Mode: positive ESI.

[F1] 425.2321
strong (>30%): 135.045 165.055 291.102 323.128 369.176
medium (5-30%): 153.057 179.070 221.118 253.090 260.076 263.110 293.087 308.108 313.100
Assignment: [M+H]+ of C26H32O5; a weak lead is Licoricidin, COc1c(CC=C(C)C)c(O)cc2c1CC(c1ccc(O)c(CC=C(C)C)c1O)CO2 or something close to it. Class: Isoflavonoids. Confidence 0.56. RT 6.6 min.
Fragment ions: 135.045 C8H7O2+; 165.055 C9H9O3+; 179.070 C10H11O3+; 221.118 C13H17O3+; 323.128 C20H19O4+ (C6H14O lost)
Ranked candidates for C26H32O5 [M+H]+: Licoricidin, COc1c(CC=C(C)C)c(O)cc2c1CC(c1ccc(O)c(CC=C(C)C)c1O)CO2 (0.35); Kanzonol H, COc1c2c(cc3c1CCC(C)(C)O3)OCC(c1ccc(O)c(CC=C(C)C)c1O)C2 (0.05); COc1cc2c(c(O)c1CC=C(C)C)CC(c1ccc(O)c(CC=C(C)C)c1O)CO2 (0.04); none of these (0.56)

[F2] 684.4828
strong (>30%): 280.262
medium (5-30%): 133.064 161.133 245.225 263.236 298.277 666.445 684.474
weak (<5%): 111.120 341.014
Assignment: Formula candidates: C41H66NO7+ 0.34; C34H71NO10P+ 0.18. Small ions: 161.133 C12H17+. RT 6.6 min.

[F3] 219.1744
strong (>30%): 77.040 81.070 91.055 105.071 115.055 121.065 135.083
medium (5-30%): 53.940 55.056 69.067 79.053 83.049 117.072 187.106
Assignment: Ion formula C15H23O+; adduct and structure open. Confidence 0.98. RT 6.7 min.
Fragment ions: 55.056 C4H7+ (C11H16O lost); 77.040 C6H5+ (C9H18O lost); 81.070 C6H9+ (C9H14O lost); 83.049 C5H7O+ (C10H16 lost); 91.055 C7H7+ (C8H16O lost); 105.071 C8H9+ (C7H14O lost); 115.055 C9H7+ (C6H16O lost); 121.065 C8H9O+ (C7H14 lost)

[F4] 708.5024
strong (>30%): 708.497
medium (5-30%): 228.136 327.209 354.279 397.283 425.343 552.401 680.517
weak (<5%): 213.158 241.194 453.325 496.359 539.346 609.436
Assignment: Formula candidates: C40H70NO9+ 0.17. RT 6.7 min.

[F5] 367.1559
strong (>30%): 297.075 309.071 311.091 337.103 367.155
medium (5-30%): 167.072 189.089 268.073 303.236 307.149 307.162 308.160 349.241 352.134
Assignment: Tentative composition C22H23O5+. This scan alone may not settle the call. RT 6.7 min.

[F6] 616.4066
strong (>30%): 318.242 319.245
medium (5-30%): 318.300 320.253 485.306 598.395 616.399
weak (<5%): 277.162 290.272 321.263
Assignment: Tentative composition C33H54N5O6+. This scan alone may not settle the call. Confidence 0.80. RT 6.7 min.
Fragment ions: 277.162 C20H21O+; 318.300 C18H40NO3+; 319.245 C24H31+; 320.253 C15H34N3O4+; 598.395 C33H52N5O5+ (H2O lost)

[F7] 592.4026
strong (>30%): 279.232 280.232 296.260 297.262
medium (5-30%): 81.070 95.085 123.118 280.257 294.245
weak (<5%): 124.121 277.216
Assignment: Small ions: 123.118 C9H15+, 81.070 C6H9+. RT 6.8 min.

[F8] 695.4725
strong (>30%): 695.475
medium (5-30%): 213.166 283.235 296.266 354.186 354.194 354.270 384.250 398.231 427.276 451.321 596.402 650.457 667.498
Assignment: No annotation. RT 6.8 min.

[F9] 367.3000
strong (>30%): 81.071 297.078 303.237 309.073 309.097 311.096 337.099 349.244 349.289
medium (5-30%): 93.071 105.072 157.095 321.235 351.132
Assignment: Neutral losses: H2O to 349.289. Small ions: 93.071 C7H9+, 81.071 C6H9+. RT 6.9 min.

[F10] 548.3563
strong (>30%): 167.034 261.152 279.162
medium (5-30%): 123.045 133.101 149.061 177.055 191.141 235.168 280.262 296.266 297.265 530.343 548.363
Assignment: Tentative composition C31H50NO7+. Another ion of the same compound would help confirm this. Confidence 0.70. RT 6.9 min.
Fragment ions: 123.045 C7H7O2+; 133.101 C10H13+; 149.061 C9H9O2+; 167.034 C8H7O4+; 177.055 C10H9O3+; 235.168 C15H23O2+; 280.262 C18H34NO+; 548.363 precursor

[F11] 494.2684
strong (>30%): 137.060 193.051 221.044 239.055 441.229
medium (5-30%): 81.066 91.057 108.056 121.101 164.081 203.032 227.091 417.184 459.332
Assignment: Formula candidates: C25H40N3O5S+ 0.08. RT 6.9 min.

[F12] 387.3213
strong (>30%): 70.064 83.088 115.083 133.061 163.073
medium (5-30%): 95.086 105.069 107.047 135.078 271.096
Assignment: Small ions: 95.086 C7H11+, 70.064 C4H8N+. Possible markers: 70.064 (proline immonium). RT 6.9 min.

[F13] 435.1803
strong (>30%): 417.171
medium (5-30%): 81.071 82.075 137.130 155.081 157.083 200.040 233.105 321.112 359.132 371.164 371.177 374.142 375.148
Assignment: Tentative composition C26H27O6+. Confidence 0.68. RT 6.9 min.
Fragment ions: 81.071 C6H9+; 321.112 C20H17O4+ (C6H10O2 lost); 359.132 C23H19O4+ (C3H8O2 lost); 371.164 C25H23O3+ (CH2O2 + H2O lost); 417.171 C26H25O5+ (H2O lost)
Ranked candidates for C26H26O6 [M+H]+: Mundulone, COc1c(-c2coc3cc4c(cc3c2=O)CC(O)C(C)(C)O4)ccc2c1C=CC(C)(C)O2 (0.36); none of these (0.64)

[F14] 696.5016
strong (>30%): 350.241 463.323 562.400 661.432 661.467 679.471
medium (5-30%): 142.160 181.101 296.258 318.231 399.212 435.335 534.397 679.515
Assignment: Formula candidates: C34H70N3O11+ 0.15. Neutral losses: NH3 to 679.471, H2O + NH3 to 661.467. Small ions: 142.160 C9H20N+. RT 6.9 min.

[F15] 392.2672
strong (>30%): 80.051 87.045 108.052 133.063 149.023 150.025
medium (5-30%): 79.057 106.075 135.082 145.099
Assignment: Small ions: 87.045 C4H7O2+, 80.051 C5H6N+. RT 7.0 min.

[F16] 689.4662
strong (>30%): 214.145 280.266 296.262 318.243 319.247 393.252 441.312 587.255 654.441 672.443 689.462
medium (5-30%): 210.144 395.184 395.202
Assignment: Neutral losses: NH3 to 672.443. RT 7.0 min.

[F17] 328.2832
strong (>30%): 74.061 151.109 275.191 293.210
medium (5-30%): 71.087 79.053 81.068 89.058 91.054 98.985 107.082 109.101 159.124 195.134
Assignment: Ion formula C19H38NO3+; adduct and structure open. This scan alone may not settle the call. Much of the strong signal is not assigned to this ion. RT 7.0 min.

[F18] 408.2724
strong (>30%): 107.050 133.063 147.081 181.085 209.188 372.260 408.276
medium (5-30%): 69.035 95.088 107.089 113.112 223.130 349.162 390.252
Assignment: No annotation. RT 7.1 min.

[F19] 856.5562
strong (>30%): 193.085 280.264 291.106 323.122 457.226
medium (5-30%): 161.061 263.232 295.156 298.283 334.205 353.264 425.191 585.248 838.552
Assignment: Neutral losses: H2O to 838.552. RT 7.1 min.

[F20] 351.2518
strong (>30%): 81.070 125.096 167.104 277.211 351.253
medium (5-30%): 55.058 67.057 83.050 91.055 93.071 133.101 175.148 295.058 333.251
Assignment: Tentative composition C21H35O4+. Class: Fatty Acyls. Confidence 0.62. RT 7.2 min.
Fragment ions: 81.070 C6H9+; 83.050 C5H7O+; 91.055 C7H7+; 93.071 C7H9+; 125.096 C8H13O+; 133.101 C10H13+; 175.148 C13H19+ (C8H16O4 lost); 351.253 precursor

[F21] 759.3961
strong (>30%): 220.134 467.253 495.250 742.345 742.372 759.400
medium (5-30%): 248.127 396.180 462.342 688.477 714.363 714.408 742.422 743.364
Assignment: Formula candidates: C45H56N2NaO7+ 0.29; C42H55N4O9+ 0.29; C47H55N2O7+ 0.09. Neutral losses: NH3 to 742.372. RT 7.2 min.

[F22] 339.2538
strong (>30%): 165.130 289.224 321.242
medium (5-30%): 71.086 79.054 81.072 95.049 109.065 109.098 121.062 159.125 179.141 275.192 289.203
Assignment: Tentative composition C20H35O4+. Much of the strong signal is not assigned to this ion. RT 7.2 min.

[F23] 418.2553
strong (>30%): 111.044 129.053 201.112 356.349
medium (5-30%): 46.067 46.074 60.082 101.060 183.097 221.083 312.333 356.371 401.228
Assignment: Neutral losses: NH3 to 401.228. Small ions: 60.082 C3H10N+. RT 7.2 min.

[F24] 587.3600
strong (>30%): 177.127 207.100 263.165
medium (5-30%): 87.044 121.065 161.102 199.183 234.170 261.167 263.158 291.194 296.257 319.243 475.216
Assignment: Tentatively Cc1cc(CCC(=O)OCCOCCOCCOC(=O)CCc2cc(C)c(O)c(C(C)(C)C)c2)cc(C(C)(C)C)c1O (C34H50O8, [M+H]+). Class: Benzene and substituted derivatives. Confidence 0.68. RT 7.3 min.
Fragment ions: 87.044 C4H7O2+; 121.065 C8H9O+; 177.127 C12H17O+; 207.100 C12H15O3+; 261.167 C20H21+; 263.165 C16H23O3+; 291.194 C18H27O3+; 319.243 C24H31+
Ranked candidates for C34H50O8 [M+H]+: Cc1cc(CCC(=O)OCCOCCOCCOC(=O)CCc2cc(C)c(O)c(C(C)(C)C)c2)cc(C(C)(C)C)c1O (0.68); none of these (0.32)

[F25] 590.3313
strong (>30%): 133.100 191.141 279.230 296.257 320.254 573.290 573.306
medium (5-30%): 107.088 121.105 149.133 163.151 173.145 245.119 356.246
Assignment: Neutral losses: NH3 to 573.306. Small ions: 149.133 C11H17+. RT 7.3 min.

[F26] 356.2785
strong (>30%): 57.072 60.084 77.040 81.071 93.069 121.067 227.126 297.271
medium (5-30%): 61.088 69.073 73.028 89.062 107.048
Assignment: Tentative composition C20H38NO4+. RT 7.3 min.

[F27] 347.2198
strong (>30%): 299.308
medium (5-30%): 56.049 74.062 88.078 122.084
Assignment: Small ions: 74.062 C3H8NO+, 56.049 C3H6N+. RT 7.4 min.

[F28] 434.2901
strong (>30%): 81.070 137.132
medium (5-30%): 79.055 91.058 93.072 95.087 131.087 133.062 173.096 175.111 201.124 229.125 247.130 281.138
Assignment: Tentative composition C25H40NO5+. Confidence 0.68. RT 7.4 min.
Fragment ions: 79.055 C6H7+; 81.070 C6H9+; 93.072 C7H9+; 131.087 C10H11+; 137.132 C10H17+; 173.096 C12H13O+; 175.111 C12H15O+; 229.125 C15H17O2+; 281.138 C15H21O5+ (C10H19N lost)
Ranked candidates for C25H36O5 [M+NH4]+: manoalide, CC(=CCCC1=CCC(C2=CC(=O)OC2O)OC1O)CCC1=C(C)CCCC1(C)C (0.26); none of these (0.74)

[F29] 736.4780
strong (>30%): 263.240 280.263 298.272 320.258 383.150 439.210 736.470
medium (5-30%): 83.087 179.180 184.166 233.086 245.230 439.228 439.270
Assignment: Small ions: 83.087 C6H11+. RT 7.4 min.

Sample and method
Source given for the study: unidentified soil organisms
Acquired on: TripleTOF 5600
Sample: method: positive mode, TripleTOF 5600; material: soil
Study: Nitrogen deposition soil samples
